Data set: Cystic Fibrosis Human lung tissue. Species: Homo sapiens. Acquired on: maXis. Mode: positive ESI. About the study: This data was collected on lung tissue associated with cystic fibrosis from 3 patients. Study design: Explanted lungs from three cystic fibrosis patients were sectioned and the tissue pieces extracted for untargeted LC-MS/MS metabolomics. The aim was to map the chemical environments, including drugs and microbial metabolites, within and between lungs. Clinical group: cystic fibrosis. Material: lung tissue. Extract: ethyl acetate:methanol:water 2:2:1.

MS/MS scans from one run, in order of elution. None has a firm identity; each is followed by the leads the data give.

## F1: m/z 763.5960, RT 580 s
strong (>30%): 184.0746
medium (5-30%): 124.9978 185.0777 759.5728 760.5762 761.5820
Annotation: No formula scored well. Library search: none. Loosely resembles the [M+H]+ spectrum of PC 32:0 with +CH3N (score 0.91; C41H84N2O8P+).

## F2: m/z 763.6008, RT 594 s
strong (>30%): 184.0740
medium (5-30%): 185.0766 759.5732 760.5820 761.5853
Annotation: No formula scored well. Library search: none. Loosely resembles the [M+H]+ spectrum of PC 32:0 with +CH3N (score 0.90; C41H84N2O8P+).

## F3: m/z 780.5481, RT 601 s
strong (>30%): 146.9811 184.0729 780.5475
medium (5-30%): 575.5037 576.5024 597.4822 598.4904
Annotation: Tentative composition C42H80NNaO8P+. Class: Glycerophospholipids.
Peak formulas, by exact mass: 146.9811 C2H5NaO4P+ | 780.5475 C42H80NNaO8P+ (precursor)

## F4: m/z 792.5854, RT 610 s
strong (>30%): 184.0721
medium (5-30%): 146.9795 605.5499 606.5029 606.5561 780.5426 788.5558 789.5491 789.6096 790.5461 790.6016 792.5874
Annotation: Tentative composition C46H83NO7P+. A better scan would help confirm this.
Peak formulas, by exact mass: 605.5499 C39H73O4+ | 606.5029 C37H69NO3P+ | 792.5874 C46H83NO7P+ (precursor)

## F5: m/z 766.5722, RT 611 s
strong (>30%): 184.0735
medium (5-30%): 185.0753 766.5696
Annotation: Ion formula C44H81NO7P+; adduct and structure open. A better scan would help confirm this.

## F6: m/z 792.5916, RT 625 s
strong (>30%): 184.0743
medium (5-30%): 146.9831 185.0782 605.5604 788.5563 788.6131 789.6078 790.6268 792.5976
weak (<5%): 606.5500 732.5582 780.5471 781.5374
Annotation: Likely formula C46H82NO7P ([M+H]+, ion C46H83NO7P+). A better scan would help confirm this.
Peak formulas, by exact mass: 146.9831 C4H4O4P+ | 792.5976 C46H83NO7P+ (precursor)

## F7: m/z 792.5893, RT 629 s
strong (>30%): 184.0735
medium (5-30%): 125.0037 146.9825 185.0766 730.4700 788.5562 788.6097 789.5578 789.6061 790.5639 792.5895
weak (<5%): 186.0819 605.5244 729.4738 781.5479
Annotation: Probably PC O-38:6, C46H82NO7P, as [M+H]+.

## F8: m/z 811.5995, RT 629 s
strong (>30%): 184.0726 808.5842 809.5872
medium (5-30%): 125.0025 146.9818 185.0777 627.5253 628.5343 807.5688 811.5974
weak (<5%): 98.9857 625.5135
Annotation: Tentative composition C46H85NO8P+. What was isolated is the M+1 isotope of that ion.
